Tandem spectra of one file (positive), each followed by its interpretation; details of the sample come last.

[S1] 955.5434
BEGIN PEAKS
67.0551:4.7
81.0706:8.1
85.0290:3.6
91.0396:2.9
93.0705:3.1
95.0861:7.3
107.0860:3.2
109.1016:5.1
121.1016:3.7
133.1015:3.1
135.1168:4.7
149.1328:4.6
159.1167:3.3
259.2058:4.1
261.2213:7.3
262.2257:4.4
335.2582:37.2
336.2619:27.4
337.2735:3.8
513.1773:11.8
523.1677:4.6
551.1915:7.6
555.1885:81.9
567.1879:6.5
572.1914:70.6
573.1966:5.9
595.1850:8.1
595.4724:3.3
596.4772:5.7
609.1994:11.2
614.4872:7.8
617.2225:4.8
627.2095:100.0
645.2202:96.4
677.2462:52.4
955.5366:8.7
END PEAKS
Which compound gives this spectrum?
Fragments with one fitting formula: 109.1016 C8H13+, 95.0861 C7H11+, 81.0706 C6H9+. Formula: undetermined. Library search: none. Eluted at 8.3 min.

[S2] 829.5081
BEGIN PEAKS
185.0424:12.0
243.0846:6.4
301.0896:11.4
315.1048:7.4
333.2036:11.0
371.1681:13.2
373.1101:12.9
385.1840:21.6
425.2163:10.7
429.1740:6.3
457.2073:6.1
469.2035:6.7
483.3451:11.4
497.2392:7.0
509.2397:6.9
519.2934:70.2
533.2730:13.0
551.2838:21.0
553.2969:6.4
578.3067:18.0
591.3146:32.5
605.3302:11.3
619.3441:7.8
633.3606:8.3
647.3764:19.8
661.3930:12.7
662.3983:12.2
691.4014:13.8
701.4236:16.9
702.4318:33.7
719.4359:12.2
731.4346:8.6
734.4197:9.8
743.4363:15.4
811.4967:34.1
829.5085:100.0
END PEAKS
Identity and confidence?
Ion formula probably C45H74NaO12+. This scan alone may not settle the call. Confidence 0.79. Eluted at 8.3 min.
Peaks: 185.0424 = C6H10NaO5+; 243.0846 = C9H16NaO6+; 301.0896 = C11H18NaO8+; 315.1048 = C12H20NaO8+; 333.2036 = C18H30NaO4+; 371.1681 = C16H28NaO8+; 373.1101 = C14H22NaO10+; 385.1840 = C17H30NaO8+; 425.2163 = C20H34NaO8+; 429.1740 = C18H30NaO10+; 457.2073 = C22H33O10+; 483.3451 = C29H48NaO4+; 497.2392 = C25H37O10+; 509.2397 = C26H37O10+; 519.2934 = C27H44NaO8+; 533.2730 = C27H42NaO9+; 551.2838 = C27H44NaO10+; 578.3067 = C29H47NaO10+•; 591.3146 = C30H48NaO10+; 605.3302 = C31H50NaO10+; 633.3606 = C33H54NaO10+; 647.3764 = C34H56NaO10+; 661.3930 = C35H58NaO10+; 701.4236 = C38H62NaO10+; 702.4318 = C38H63NaO10+•; 731.4346 = C39H64NaO11+ (loss of C6H10O); 811.4967 = C45H72NaO11+ (loss of H2O); 829.5085 = C45H74NaO12+ (precursor)

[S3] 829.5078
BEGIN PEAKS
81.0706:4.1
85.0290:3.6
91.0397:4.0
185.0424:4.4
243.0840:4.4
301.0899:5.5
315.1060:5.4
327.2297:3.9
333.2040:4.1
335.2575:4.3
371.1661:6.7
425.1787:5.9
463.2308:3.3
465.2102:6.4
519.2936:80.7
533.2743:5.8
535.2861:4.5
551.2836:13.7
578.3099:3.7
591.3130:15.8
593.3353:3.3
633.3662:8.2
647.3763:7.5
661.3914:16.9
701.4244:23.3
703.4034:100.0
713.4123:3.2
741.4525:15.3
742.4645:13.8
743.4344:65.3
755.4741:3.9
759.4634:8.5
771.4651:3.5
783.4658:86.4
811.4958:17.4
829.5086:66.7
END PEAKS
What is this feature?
Ion formula probably C45H74NaO12+. This scan alone may not settle the call. Confidence 0.82. Eluted at 8.4 min.
Peaks: 81.0706 = C6H9+; 185.0424 = C6H10NaO5+; 243.0840 = C9H16NaO6+; 301.0899 = C11H18NaO8+; 315.1060 = C12H20NaO8+; 333.2040 = C18H30NaO4+; 335.2575 = C19H36NaO3+; 371.1661 = C25H23O3+; 425.1787 = C19H30NaO9+; 465.2102 = C22H34NaO9+; 519.2936 = C27H44NaO8+; 551.2836 = C27H44NaO10+; 633.3662 = C35H53O10+; 647.3763 = C34H56NaO10+; 661.3914 = C35H58NaO10+; 701.4244 = C38H62NaO10+; 703.4034 = C37H60NaO11+; 743.4344 = C40H64NaO11+ (loss of C5H10O); 783.4658 = C43H68NaO11+ (loss of C2H6O); 811.4958 = C45H72NaO11+ (loss of H2O); 829.5086 = C45H74NaO12+ (precursor)

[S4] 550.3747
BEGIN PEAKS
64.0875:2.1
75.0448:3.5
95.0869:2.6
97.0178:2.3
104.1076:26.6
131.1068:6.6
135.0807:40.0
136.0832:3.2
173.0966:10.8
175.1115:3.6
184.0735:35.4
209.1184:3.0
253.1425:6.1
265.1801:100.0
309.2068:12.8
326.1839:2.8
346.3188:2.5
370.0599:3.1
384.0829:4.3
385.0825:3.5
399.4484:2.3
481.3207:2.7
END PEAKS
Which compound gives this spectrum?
Formula candidates: C31H52NO7+ (score 0.76, explains 70%). Under C31H52NO7+: fragments: 309.2068 C18H29O4+, 265.1801 C16H25O3+, 173.0966 C12H13O+, 135.0807 C9H11O+, 131.1068 C7H15O2+, 104.1076 C5H14NO+. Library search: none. Eluted at 8.4 min.

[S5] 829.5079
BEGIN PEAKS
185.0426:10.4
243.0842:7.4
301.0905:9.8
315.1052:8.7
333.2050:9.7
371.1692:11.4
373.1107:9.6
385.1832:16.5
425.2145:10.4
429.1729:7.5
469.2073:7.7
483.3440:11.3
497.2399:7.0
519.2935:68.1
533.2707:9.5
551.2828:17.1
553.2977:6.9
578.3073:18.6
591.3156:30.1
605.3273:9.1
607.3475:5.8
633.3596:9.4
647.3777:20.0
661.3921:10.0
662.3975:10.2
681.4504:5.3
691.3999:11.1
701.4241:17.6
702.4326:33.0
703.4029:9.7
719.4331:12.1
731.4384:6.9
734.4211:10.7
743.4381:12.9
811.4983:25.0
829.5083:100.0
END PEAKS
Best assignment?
Ion formula probably C45H74NaO12+. This scan alone may not settle the call. Confidence 0.74. Eluted at 8.3 min.
Peaks: 185.0426 = C6H10NaO5+; 243.0842 = C9H16NaO6+; 301.0905 = C11H18NaO8+; 315.1052 = C12H20NaO8+; 333.2050 = C18H30NaO4+; 371.1692 = C16H28NaO8+; 373.1107 = C14H22NaO10+; 385.1832 = C17H30NaO8+; 425.2145 = C20H34NaO8+; 429.1729 = C18H30NaO10+; 469.2073 = C23H33O10+; 483.3440 = C29H48NaO4+; 497.2399 = C25H37O10+; 519.2935 = C27H44NaO8+; 551.2828 = C27H44NaO10+; 553.2977 = C27H46NaO10+; 578.3073 = C29H47NaO10+•; 647.3777 = C34H56NaO10+; 661.3921 = C35H58NaO10+; 701.4241 = C38H62NaO10+; 702.4326 = C38H63NaO10+•; 703.4029 = C37H60NaO11+; 731.4384 = C41H63O11+ (loss of C4H11NaO); 734.4211 = C38H63NaO12+•; 811.4983 = C45H72NaO11+ (loss of H2O); 829.5083 = C45H74NaO12+ (precursor)

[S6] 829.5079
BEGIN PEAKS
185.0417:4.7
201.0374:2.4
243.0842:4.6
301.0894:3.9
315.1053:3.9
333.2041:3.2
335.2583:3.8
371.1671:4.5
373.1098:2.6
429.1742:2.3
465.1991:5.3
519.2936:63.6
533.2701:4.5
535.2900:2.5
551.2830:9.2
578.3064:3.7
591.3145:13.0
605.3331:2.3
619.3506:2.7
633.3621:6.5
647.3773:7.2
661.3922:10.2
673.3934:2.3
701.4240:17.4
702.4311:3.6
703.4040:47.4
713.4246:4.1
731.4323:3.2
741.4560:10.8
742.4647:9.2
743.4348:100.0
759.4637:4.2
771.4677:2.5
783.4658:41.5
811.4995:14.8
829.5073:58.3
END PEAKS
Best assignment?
Ion formula probably C45H74NaO12+. This scan alone may not settle the call. Confidence 0.83. Eluted at 8.4 min.
Peaks: 185.0417 = C6H10NaO5+; 243.0842 = C9H16NaO6+; 465.1991 = C20H33O12+; 519.2936 = C27H44NaO8+; 551.2830 = C27H44NaO10+; 591.3145 = C30H48NaO10+; 633.3621 = C33H54NaO10+; 647.3773 = C34H56NaO10+; 661.3922 = C35H58NaO10+; 701.4240 = C38H62NaO10+; 703.4040 = C37H60NaO11+; 713.4246 = C39H62NaO10+; 741.4560 = C41H66NaO10+ (loss of C4H8O2); 743.4348 = C40H64NaO11+ (loss of C5H10O); 783.4658 = C43H68NaO11+ (loss of C2H6O); 811.4995 = C45H72NaO11+ (loss of H2O); 829.5073 = C45H74NaO12+ (precursor)

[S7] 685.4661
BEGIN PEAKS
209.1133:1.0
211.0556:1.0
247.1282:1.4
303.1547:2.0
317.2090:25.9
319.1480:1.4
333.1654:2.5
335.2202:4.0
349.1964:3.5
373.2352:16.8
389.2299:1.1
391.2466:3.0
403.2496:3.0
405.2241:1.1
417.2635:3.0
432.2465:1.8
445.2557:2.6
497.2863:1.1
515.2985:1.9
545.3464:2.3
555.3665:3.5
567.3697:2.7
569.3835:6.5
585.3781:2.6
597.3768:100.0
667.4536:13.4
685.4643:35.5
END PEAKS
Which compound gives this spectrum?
Formula candidates: C39H66NaO8+ (score 0.81, explains 89%). The first would be C39H66O8 as [M+Na]+. Under C39H66NaO8+: assigned ions: 667.4536 C39H64NaO7+, 597.3768 C34H54NaO7+, 569.3835 C33H54NaO6+, 373.2352 C21H34NaO4+, 335.2202 C18H32NaO4+, 317.2090 C18H30NaO3+. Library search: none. Eluted at 8.4 min.

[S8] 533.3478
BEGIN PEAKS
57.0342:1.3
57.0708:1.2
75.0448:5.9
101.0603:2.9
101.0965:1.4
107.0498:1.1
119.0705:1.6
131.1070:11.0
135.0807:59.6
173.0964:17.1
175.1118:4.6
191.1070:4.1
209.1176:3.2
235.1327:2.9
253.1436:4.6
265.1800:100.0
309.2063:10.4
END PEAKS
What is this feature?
[M+H]+ of C31H48O7, probably CCCCOCCOCC(O)COc1ccc(C(C)(C)c2ccc(OCC(O)COCCCC)cc2)cc1. Likely class: Benzene and substituted derivatives. Confidence 0.74. Eluted at 8.4 min.
Chance of each structure for C31H48O7 [M+H]+: CCCCOCCOCC(O)COc1ccc(C(C)(C)c2ccc(OCC(O)COCCCC)cc2)cc1 (74%); other (26%)
Peaks: 75.0448 = C3H7O2+; 131.1070 = C7H15O2+; 135.0807 = C9H11O+; 173.0964 = C12H13O+; 175.1118 = C12H15O+; 191.1070 = C12H15O2+; 253.1436 = C14H21O4+; 265.1800 = C16H25O3+ (*C(C)(C)c1ccc(OCC(O)COCCCC)cc1); 309.2063 = C18H29O4+ (*C(C)(C)c1ccc(OCC(O)COCCOCCCC)cc1)

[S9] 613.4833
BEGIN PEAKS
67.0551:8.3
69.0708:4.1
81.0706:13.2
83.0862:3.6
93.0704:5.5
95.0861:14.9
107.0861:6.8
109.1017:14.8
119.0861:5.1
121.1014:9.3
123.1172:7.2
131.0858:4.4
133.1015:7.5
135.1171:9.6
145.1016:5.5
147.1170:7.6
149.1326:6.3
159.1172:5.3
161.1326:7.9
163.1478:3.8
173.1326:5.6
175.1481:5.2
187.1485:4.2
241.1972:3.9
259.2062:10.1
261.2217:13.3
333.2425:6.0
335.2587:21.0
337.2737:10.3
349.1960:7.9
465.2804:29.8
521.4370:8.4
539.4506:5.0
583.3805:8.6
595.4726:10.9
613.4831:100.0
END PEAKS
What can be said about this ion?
The ion is C39H65O5+. Likely class: Glycerolipids. Confidence 1.00. Eluted at 8.3 min.
Peaks: 67.0551 = C5H7+; 69.0708 = C5H9+; 81.0706 = C6H9+; 83.0862 = C6H11+; 93.0704 = C7H9+; 95.0861 = C7H11+; 107.0861 = C8H11+; 109.1017 = C8H13+; 119.0861 = C9H11+; 121.1014 = C9H13+; 123.1172 = C9H15+; 131.0858 = C10H11+; 133.1015 = C10H13+; 135.1171 = C10H15+; 145.1016 = C11H13+; 147.1170 = C11H15+; 149.1326 = C11H17+; 159.1172 = C12H15+; 161.1326 = C12H17+; 163.1478 = C12H19+; 173.1326 = C13H17+; 175.1481 = C13H19+; 187.1485 = C14H19+; 259.2062 = C18H27O+; 261.2217 = C18H29O+; 333.2425 = C21H33O3+; 335.2587 = C21H35O3+; 337.2737 = C21H37O3+; 521.4370 = C36H57O2+ (loss of C3H8O3); 595.4726 = C39H63O4+ (loss of H2O); 613.4831 = C39H65O5+ (precursor)

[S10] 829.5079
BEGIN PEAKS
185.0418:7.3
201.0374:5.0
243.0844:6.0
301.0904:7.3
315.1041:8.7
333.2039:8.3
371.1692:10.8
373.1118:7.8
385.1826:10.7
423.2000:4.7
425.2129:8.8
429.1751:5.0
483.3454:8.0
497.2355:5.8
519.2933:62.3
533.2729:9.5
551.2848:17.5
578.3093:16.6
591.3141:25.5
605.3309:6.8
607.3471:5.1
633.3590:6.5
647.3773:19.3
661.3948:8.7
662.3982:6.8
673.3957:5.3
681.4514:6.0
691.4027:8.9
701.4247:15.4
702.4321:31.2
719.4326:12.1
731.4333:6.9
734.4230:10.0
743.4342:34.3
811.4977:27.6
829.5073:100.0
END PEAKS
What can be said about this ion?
Ion formula probably C45H74NaO12+. This scan alone may not settle the call. Confidence 0.65. Eluted at 8.3 min.
Peaks: 185.0418 = C6H10NaO5+; 201.0374 = C6H10NaO6+; 243.0844 = C9H16NaO6+; 301.0904 = C11H18NaO8+; 333.2039 = C18H30NaO4+; 371.1692 = C16H28NaO8+; 373.1118 = C14H22NaO10+; 423.2000 = C20H32NaO8+; 425.2129 = C29H29O3+; 483.3454 = C29H48NaO4+; 497.2355 = C23H38NaO10+; 519.2933 = C27H44NaO8+; 533.2729 = C27H42NaO9+; 591.3141 = C30H48NaO10+; 605.3309 = C31H50NaO10+; 647.3773 = C34H56NaO10+; 691.4027 = C36H60NaO11+; 701.4247 = C38H62NaO10+; 702.4321 = C38H63NaO10+•; 731.4333 = C39H64NaO11+ (loss of C6H10O); 743.4342 = C40H64NaO11+ (loss of C5H10O); 811.4977 = C45H72NaO11+ (loss of H2O); 829.5073 = C45H74NaO12+ (precursor)

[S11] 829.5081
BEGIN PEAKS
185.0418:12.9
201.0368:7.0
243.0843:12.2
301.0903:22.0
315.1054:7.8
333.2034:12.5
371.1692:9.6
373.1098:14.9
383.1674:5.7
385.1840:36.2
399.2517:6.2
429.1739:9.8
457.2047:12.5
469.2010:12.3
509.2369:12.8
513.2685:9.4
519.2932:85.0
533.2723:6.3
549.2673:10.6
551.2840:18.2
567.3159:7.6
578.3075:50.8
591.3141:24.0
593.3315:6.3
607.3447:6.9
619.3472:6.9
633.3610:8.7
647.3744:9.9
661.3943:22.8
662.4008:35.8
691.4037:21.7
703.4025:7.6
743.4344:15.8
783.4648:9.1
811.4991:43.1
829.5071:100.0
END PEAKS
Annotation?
Ion formula probably C45H74NaO12+. This scan alone may not settle the call. Confidence 0.78. Eluted at 8.2 min.
Peaks: 185.0418 = C6H10NaO5+; 201.0368 = C6H10NaO6+; 243.0843 = C9H16NaO6+; 301.0903 = C11H18NaO8+; 315.1054 = C12H20NaO8+; 333.2034 = C18H30NaO4+; 371.1692 = C16H28NaO8+; 383.1674 = C17H28NaO8+; 385.1840 = C17H30NaO8+; 399.2517 = C23H36NaO4+; 429.1739 = C18H30NaO10+; 457.2047 = C20H34NaO10+; 509.2369 = C24H38NaO10+; 513.2685 = C24H42NaO10+; 519.2932 = C27H44NaO8+; 533.2723 = C27H42NaO9+; 549.2673 = C27H42NaO10+; 551.2840 = C27H44NaO10+; 578.3075 = C29H47NaO10+•; 591.3141 = C30H48NaO10+; 607.3447 = C31H52NaO10+; 633.3610 = C33H54NaO10+; 662.4008 = C35H59NaO10+•; 691.4037 = C36H60NaO11+; 703.4025 = C37H60NaO11+; 743.4344 = C40H64NaO11+ (loss of C5H10O); 783.4648 = C43H68NaO11+ (loss of C2H6O); 811.4991 = C45H72NaO11+ (loss of H2O); 829.5071 = C45H74NaO12+ (precursor)

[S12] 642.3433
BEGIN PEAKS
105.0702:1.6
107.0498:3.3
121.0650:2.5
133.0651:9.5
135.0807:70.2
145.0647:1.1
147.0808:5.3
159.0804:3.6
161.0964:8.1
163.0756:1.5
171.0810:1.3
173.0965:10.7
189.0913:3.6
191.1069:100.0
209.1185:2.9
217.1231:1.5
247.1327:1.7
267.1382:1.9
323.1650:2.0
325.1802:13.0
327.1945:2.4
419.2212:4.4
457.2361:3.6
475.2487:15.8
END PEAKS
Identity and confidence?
[M+NH4]+ of C39H44O7, probably CC(C)(c1ccc(OCC(O)COc2ccc(C(C)(C)c3ccc(OCC4CO4)cc3)cc2)cc1)c1ccc(OCC2CO2)cc1. Likely class: Benzene and substituted derivatives. Confidence 0.70. Eluted at 8.3 min.
Chance of each structure for C39H44O7 [M+NH4]+: CC(C)(c1ccc(OCC(O)COc2ccc(C(C)(C)c3ccc(OCC4CO4)cc3)cc2)cc1)c1ccc(OCC2CO2)cc1 (70%); other (30%)
Peaks: 133.0651 = C9H9O+; 135.0807 = C9H11O+; 147.0808 = C10H11O+; 161.0964 = C11H13O+; 173.0965 = C12H13O+; 191.1069 = C12H15O2+ (*C(C)(C)c1ccc(OCC2CO2)cc1); 325.1802 = C21H25O3+; 419.2212 = C27H31O4+; 475.2487 = C30H35O5+

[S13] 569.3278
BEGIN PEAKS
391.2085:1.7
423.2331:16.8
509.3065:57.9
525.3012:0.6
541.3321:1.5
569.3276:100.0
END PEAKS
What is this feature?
Neutral losses: C2H4O2 to 509.3065. Formula: undetermined. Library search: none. Eluted at 8.2 min.

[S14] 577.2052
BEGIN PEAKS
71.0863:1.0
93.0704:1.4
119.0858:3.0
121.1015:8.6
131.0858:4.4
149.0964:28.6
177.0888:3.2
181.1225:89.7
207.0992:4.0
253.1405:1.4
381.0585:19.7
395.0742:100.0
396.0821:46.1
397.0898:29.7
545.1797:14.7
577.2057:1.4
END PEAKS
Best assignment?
C30H34NaO10+; most likely C30H34O10 as [M+Na]+. No structure assigned. Confidence 0.80. Eluted at 8.2 min.
Peaks: 121.1015 = C9H13+; 131.0858 = C10H11+; 149.0964 = C10H13O+; 181.1225 = C11H17O2+; 381.0585 = C18H14NaO8+; 395.0742 = C19H16NaO8+; 396.0821 = C19H17NaO8+•; 397.0898 = C19H18NaO8+; 545.1797 = C29H30NaO9+ (loss of CH4O); 577.2057 = C30H34NaO10+ (precursor)

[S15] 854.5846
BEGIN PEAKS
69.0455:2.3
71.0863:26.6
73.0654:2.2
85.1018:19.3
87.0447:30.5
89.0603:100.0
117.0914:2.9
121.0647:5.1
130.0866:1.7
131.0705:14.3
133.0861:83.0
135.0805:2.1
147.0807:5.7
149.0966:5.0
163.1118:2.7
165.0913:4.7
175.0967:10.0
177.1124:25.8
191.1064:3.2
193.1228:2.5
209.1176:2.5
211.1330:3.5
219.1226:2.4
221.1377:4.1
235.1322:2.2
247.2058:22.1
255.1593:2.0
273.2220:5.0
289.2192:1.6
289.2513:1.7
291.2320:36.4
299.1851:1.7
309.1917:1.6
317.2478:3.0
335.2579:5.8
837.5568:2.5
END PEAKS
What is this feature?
[M+NH4]+ of C43H80O15; a weak lead is CCCCCCCCCc1ccc(OCCOCCOCCOCCOCCOCCOCCOCCOCCOCCOCCOCCOCCOCCO)cc1 or something close to it. Likely class: Phenol ethers. Confidence 0.52. Eluted at 8.4 min.
Chance of each structure for C43H80O15 [M+NH4]+: CCCCCCCCCc1ccc(OCCOCCOCCOCCOCCOCCOCCOCCOCCOCCOCCOCCOCCOCCO)cc1 (33%); CCC(C)CCC(CC)c1ccc(OCCOCCOCCOCCOCCOCCOCCOCCOCCOCCOCCOCCOCCOCCO)cc1 (6%); CCCCCCC(C)(C)c1ccc(OCCOCCOCCOCCOCCOCCOCCOCCOCCOCCOCCOCCOCCOCCO)cc1 (4%); other (57%)
Peaks: 71.0863 = C5H11+; 85.1018 = C6H13+; 87.0447 = C4H7O2+; 89.0603 = C4H9O2+; 121.0647 = C8H9O+; 131.0705 = C6H11O3+; 133.0861 = C6H13O3+; 147.0807 = C10H11O+; 149.0966 = C10H13O+; 165.0913 = C10H13O2+; 175.0967 = C8H15O4+; 177.1124 = C8H17O4+; 247.2058 = C17H27O+; 273.2220 = C19H29O+; 291.2320 = C19H31O2+; 335.2579 = C21H35O3+

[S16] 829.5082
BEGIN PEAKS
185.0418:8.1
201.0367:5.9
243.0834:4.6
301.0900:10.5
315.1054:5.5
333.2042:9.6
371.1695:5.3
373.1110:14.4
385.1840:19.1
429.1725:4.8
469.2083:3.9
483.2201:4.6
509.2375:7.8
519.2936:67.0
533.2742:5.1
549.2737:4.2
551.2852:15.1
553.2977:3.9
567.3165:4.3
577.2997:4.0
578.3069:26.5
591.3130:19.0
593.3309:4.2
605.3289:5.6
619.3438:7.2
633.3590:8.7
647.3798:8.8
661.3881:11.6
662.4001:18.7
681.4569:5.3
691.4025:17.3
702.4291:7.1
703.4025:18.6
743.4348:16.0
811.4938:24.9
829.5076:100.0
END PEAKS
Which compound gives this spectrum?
Ion formula probably C45H74NaO12+. This scan alone may not settle the call. Confidence 0.73. Eluted at 8.3 min.
Peaks: 185.0418 = C6H10NaO5+; 201.0367 = C6H10NaO6+; 301.0900 = C11H18NaO8+; 315.1054 = C12H20NaO8+; 333.2042 = C18H30NaO4+; 371.1695 = C16H28NaO8+; 373.1110 = C14H22NaO10+; 385.1840 = C17H30NaO8+; 469.2083 = C23H33O10+; 483.2201 = C22H36NaO10+; 519.2936 = C27H44NaO8+; 553.2977 = C27H46NaO10+; 577.2997 = C29H46NaO10+; 578.3069 = C29H47NaO10+•; 593.3309 = C30H50NaO10+; 605.3289 = C31H50NaO10+; 662.4001 = C35H59NaO10+•; 691.4025 = C36H60NaO11+; 703.4025 = C37H60NaO11+; 743.4348 = C40H64NaO11+ (loss of C5H10O); 829.5076 = C45H74NaO12+ (precursor)

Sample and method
Organism or sample type: Mentha x piperita
Instrument: Orbitrap Fusion
Study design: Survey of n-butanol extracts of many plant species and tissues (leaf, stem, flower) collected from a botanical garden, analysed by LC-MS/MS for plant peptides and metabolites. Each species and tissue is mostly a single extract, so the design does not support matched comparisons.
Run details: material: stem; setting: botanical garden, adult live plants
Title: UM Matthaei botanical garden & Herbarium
Keywords: Plant peptides
